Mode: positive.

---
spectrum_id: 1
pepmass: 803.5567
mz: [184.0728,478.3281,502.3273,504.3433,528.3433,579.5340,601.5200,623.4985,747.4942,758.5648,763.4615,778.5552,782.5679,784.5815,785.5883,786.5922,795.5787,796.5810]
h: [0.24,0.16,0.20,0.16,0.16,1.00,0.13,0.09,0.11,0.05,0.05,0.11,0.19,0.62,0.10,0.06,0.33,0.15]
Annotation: Tentative composition C47H80O8P+. This ion alone may not settle the call. Retention 6.5 min.

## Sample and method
Organism or sample type: Mus musculus
Study design: Mouse dams were fed control, Mediterranean or Western high-fat diets, with or without bisphenol A, before and during pregnancy and lactation. Offspring were weaned onto control diet and their plasma was profiled by untargeted LC-MS at 10 months. The study asks whether prenatal diet affects metabolic programming.
Sample metadata: material: plasma; time: 10 months; treatment: maternal Mediterranean diet plus BPA
Study: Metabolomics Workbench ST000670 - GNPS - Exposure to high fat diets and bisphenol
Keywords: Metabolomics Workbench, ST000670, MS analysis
